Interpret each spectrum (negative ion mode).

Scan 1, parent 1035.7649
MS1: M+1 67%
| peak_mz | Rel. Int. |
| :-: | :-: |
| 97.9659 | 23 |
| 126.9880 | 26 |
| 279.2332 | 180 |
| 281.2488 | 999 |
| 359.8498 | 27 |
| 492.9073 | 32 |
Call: Ion C60H108O11P-, likely [M-H]- of C60H109O11P; structure open. A better scan would help confirm this. Retention time: 1320 s. CE 30.
Chance of each structure for C60H109O11P [M-H]-: CCCCCC=CCC=CCCCCCCCC(=O)OC(COC(=O)CCCCCCCC=CCCCCCCCC)COP(=O)(O)OCC(CO)OC(=O)CCCCCCCC=CCCCCCCCC (0.16); CCCCCC=CCC=CCCCCCCCC(=O)OCC(COP(=O)(O)OCC(CO)OC(=O)CCCCCCCC=CCCCCCCCC)OC(=O)CCCCCCCC=CCCCCCCCC (0.08); CCCC=CCC=CCCCCCCCC(=O)OC(CO)COP(=O)(O)OCC(COC(=O)CCCCCCCC=CCCCCCCCC)OC(=O)CCCCCCCCCC=CCCCCCCCC (0.03); other (0.73)

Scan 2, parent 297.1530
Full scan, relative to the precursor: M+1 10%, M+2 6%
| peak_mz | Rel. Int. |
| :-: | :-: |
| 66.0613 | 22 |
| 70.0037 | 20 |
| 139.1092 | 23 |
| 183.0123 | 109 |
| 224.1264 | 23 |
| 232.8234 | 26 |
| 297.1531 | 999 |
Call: Tentative composition C16H25O3S-. Retention time: 1320 s. CE 30.

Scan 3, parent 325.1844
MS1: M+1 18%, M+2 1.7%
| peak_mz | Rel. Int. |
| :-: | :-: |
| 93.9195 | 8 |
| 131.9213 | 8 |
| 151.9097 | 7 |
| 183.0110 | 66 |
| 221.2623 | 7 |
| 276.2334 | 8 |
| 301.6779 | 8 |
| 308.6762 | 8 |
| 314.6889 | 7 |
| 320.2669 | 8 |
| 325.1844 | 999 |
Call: Tentative composition C18H29O3S-. Retention time: 1320 s. CE 30.

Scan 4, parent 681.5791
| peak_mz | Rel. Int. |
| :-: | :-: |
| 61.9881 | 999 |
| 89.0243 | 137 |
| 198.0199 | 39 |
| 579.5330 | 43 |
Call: Tentative composition C40H77N2O6-. The spectrum may be mixed. Retention time: 1322 s. CE 30.

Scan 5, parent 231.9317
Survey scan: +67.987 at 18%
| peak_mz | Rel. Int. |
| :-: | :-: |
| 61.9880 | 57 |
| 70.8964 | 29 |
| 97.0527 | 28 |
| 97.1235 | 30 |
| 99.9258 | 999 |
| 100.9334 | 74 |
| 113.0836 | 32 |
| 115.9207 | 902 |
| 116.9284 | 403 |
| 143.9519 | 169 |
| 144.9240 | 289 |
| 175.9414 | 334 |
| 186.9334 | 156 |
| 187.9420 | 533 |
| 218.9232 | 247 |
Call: Reads as inorganic or metal-containing ion. Retention time: 1323 s. CE 30.

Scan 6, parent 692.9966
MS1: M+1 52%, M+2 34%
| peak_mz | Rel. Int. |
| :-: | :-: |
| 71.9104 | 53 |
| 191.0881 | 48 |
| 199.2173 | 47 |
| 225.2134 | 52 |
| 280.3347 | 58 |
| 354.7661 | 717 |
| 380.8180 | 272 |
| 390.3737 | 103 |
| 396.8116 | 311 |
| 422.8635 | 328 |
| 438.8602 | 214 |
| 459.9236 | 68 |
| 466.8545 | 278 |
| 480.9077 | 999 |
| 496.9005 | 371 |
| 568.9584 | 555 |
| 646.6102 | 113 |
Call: Reads as inorganic or metal-containing ion. Retention time: 1324 s. CE 30.

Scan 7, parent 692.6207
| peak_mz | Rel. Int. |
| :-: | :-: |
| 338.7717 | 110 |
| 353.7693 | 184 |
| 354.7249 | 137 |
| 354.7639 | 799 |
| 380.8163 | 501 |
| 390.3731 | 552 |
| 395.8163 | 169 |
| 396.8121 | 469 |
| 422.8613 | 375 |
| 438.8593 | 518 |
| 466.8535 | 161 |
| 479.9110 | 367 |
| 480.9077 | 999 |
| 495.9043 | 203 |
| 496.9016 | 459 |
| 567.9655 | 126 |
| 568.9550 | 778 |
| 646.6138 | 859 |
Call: Ion formula C43H82NO5-; adduct and structure open. Some main peaks are unassigned, so the spectrum may be mixed. The spectrum may be mixed. Retention time: 1325 s. CE 30.

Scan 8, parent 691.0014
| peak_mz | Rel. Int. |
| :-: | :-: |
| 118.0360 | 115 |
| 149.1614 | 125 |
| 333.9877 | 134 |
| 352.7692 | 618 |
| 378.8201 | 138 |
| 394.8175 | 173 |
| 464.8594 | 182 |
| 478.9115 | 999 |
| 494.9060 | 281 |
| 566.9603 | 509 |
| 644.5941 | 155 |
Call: Reads as inorganic or metal-containing ion. Retention time: 1327 s. CE 30.

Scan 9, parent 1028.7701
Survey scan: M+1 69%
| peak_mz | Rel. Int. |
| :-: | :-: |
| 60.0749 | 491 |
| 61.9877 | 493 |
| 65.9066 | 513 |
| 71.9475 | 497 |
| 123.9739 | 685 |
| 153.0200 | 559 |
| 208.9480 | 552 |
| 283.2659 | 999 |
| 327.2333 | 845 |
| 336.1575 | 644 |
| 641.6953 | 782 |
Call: Tentative composition C61H107NO9P-. A better scan would help confirm this. Retention time: 1327 s. CE 30.

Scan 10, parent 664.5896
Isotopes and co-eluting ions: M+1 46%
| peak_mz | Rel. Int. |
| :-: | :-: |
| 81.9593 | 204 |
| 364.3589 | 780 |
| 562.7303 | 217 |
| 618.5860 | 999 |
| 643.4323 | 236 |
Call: Tentative composition C41H78NO5-. Retention time: 1328 s. CE 30.

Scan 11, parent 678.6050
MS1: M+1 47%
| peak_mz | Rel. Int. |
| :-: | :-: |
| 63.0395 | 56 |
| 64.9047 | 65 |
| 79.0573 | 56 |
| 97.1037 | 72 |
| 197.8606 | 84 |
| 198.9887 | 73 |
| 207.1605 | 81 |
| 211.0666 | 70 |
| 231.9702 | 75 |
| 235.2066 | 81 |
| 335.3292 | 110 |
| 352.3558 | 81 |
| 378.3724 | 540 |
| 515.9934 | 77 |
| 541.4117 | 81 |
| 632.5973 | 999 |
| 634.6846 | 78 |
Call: Ion formula C42H80NO5-; adduct and structure open. A better scan would help confirm this. Retention time: 1329 s. CE 30.

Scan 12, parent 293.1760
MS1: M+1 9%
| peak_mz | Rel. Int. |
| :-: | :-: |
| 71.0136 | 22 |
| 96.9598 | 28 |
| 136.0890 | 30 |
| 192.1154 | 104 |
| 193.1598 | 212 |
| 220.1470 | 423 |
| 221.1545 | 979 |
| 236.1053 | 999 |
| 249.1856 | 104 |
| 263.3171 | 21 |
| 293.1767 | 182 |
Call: [M-H]- of C17H26O4; probably CC(C)(C)C1=CC(O)(CCC(=O)O)C=C(C(C)(C)C)C1=O or a near isomer. Class: Prenol lipids. Retention time: 1332 s. CE 30.
Chance of each structure for C17H26O4 [M-H]-: CC(C)(C)C1=CC(O)(CCC(=O)O)C=C(C(C)(C)C)C1=O (0.46); other (0.54)

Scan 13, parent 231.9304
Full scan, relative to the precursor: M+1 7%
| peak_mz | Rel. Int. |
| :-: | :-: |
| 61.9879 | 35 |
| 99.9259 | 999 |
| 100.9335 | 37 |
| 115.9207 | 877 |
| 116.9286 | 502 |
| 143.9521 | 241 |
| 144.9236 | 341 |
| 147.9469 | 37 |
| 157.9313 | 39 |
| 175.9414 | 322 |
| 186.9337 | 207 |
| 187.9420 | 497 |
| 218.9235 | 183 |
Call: Reads as inorganic or metal-containing ion. Retention time: 1334 s. CE 30.

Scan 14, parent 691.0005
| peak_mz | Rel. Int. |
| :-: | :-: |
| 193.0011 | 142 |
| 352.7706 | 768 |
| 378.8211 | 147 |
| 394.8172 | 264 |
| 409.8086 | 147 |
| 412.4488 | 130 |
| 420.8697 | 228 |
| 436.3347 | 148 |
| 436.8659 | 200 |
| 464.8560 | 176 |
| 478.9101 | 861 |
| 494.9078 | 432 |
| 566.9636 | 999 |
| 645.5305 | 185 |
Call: Reads as inorganic or metal-containing ion. Retention time: 1337 s. CE 30.

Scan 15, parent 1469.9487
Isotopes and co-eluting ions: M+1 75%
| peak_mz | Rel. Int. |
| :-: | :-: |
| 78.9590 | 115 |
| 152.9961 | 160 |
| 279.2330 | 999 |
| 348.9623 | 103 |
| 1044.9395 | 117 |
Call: Likely the lipid CL 74:11 (C83H140O17P2, [M-H]-). Retention time: 1338 s. CE 30.

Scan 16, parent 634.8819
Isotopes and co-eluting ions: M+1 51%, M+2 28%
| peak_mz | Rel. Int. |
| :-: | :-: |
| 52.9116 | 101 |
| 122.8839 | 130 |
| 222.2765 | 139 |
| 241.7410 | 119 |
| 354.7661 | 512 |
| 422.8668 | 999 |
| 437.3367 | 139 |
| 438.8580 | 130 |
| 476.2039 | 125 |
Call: Reads as inorganic or metal-containing ion. Retention time: 1338 s. CE 30.

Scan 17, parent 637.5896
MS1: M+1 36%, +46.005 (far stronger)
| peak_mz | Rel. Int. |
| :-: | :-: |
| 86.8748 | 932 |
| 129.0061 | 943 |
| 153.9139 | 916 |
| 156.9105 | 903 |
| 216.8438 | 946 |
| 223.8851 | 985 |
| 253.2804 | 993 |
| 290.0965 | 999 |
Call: Ion formula C39H77N2O4-; adduct and structure open. A better scan would help confirm this. Some main peaks are unassigned, so the spectrum may be mixed. Retention time: 1339 s. CE 30.

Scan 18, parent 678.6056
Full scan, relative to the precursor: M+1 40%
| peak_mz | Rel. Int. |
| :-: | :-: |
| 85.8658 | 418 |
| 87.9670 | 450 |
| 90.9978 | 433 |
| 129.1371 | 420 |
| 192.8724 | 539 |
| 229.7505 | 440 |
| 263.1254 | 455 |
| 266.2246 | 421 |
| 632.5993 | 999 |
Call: Ion formula C42H80NO5-; adduct and structure open. A better scan would help confirm this. Some main peaks are unassigned, so the spectrum may be mixed. Retention time: 1340 s. CE 30.

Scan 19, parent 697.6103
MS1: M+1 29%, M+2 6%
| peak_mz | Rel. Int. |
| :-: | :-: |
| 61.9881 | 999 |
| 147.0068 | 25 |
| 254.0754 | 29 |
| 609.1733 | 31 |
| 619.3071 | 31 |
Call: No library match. Formula candidates: C41H81N2O6- 0.67. Retention time: 1342 s. CE 30.

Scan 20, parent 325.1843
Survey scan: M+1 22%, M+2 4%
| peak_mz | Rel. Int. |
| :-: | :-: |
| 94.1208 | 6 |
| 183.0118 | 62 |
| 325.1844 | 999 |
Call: Ion C18H29O3S-, likely [M-H]- of C18H30O3S; structure open. A better scan would help confirm this. Retention time: 1342 s. CE 30.
Chance of each structure for C18H30O3S [M-H]-: Dodecylbenzenesulfonic acid, CCCCCCCCCCCCc1ccc(S(=O)(=O)O)cc1 (0.28); 4-dodecan-3-ylbenzenesulfonic acid, CCCCCCCCCC(CC)c1ccc(S(=O)(=O)O)cc1 (0.13); 2-dodecylbenzenesulfonic acid, CCCCCCCCCCCCc1ccccc1S(=O)(=O)O (0.05); other (0.54)

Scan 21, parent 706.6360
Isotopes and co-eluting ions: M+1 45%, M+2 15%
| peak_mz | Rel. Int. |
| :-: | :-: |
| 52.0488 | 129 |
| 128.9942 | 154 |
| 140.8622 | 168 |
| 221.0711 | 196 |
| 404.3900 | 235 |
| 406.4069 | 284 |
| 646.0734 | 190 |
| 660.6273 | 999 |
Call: Ion formula C44H84NO5-; adduct and structure open. Retention time: 1344 s. CE 30.

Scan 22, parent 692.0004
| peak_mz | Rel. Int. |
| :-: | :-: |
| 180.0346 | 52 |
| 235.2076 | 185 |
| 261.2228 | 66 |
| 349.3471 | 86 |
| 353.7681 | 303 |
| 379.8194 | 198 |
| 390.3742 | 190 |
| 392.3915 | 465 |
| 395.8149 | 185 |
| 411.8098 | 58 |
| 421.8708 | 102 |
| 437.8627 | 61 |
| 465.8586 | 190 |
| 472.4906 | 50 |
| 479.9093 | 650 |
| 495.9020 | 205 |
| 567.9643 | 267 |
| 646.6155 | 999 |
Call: Reads as inorganic or metal-containing ion. The spectrum may be mixed. Retention time: 1346 s. CE 30.

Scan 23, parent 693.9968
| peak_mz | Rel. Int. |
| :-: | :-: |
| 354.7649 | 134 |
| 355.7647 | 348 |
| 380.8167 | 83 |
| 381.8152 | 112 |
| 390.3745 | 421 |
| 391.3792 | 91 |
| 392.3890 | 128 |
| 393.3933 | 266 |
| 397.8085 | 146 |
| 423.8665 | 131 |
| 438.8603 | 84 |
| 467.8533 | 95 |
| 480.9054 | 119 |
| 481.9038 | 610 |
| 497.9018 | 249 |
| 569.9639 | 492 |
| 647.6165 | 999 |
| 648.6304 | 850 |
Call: Reads as inorganic or metal-containing ion. The spectrum may be mixed. Retention time: 1346 s. CE 30.

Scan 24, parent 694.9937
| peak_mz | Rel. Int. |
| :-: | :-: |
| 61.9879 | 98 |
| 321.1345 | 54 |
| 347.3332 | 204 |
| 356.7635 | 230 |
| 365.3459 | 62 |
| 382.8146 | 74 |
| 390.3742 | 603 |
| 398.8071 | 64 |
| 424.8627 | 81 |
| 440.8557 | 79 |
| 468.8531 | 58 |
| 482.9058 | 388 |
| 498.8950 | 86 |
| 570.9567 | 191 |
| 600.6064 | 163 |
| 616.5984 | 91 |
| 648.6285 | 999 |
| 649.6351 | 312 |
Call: Reads as inorganic or metal-containing ion. The spectrum may be mixed. Retention time: 1346 s. CE 30.

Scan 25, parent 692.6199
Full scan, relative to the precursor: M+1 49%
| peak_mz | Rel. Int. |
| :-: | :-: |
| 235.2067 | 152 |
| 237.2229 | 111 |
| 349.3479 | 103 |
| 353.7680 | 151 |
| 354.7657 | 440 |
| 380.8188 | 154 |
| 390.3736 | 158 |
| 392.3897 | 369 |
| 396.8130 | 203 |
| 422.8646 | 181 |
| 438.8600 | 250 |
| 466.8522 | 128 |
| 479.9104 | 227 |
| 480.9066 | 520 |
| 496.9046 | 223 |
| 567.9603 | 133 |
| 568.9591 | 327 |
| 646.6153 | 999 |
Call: Ion formula C43H82NO5-; adduct and structure open. Some main peaks are unassigned, so the spectrum may be mixed. Retention time: 1347 s. CE 30.

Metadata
Acquired on: Thermo Q Exactive Orbitrap
Preparation in this study: Heart tissue (15 mg) extracted with 90% isopropanol, dried, reconstituted in acetonitrile/isopropanol/water with Splash Lipidomix standards. C18 reversed-phase UHPLC, Q Exactive Orbitrap, data-dependent MS/MS, positive and negative mode in separate runs.
Run type: pooled QC
Method: negative mode
This injection: genotype: CHCHD10 S55L Het; sample source: Heart; treatment: High Fat Diet
Dataset: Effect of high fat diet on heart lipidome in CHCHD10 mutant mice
